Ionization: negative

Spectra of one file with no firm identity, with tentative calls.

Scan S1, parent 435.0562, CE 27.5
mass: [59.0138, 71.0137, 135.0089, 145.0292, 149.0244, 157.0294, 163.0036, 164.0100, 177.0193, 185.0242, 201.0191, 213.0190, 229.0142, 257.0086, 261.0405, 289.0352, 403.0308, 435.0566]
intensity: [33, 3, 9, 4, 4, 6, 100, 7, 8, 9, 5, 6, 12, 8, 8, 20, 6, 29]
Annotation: Candidate ion formulas, none certain: C19H15O12- (96% of fragment height); C13H16N4O11P- (100% of fragment height). If right, neutral C19H16O12, [M-H]-. Under C19H15O12-: main product ions: 403.0308 C18H11O11-, 289.0352 C14H9O7-, 261.0405 C13H9O6-, 177.0193 C9H5O4-, 145.0292 C9H5O2-, 59.0138 C2H3O2-. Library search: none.

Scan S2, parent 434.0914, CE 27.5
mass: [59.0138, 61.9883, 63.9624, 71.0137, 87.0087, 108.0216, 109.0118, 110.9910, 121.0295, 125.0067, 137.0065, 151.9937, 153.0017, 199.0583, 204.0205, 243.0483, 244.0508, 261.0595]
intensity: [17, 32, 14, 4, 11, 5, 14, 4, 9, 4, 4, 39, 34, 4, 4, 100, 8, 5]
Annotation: Candidate ion formulas, none certain: C20H20NO8S- (95% of fragment height). Under C20H20NO8S-: assigned ions: 261.0595 C14H13O3S-, 243.0483 C14H11O2S-, 199.0583 C13H11S-, 153.0017 C7H5O2S-, 125.0067 C6H5OS-, 121.0295 C7H5O2-, 110.9910 C5H3OS-, 109.0118 C6H5S-, 87.0087 C3H3O3-, 71.0137 C3H3O2-, 59.0138 C2H3O2-. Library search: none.

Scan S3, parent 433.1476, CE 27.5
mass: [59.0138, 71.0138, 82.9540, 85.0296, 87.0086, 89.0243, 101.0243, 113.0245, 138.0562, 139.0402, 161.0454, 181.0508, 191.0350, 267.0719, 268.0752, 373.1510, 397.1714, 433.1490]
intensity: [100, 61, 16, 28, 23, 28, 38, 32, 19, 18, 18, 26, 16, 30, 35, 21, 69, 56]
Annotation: Precursor loses HCl to 397.1714. Fragments with one fitting formula: 139.0402 C7H7O3-, 138.0562 C7H8NO2-, 113.0245 C5H5O3-, 101.0243 C4H5O3-, 89.0243 C3H5O3-, 87.0086 C3H3O3-, 85.0296 C4H5O2-, 71.0138 C3H3O2-, 59.0138 C2H3O2-. Often a marker: 113.0245 (hexuronic acid or hexose fragment), 89.0243 (lactate); isomers are possible. No confident formula. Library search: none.
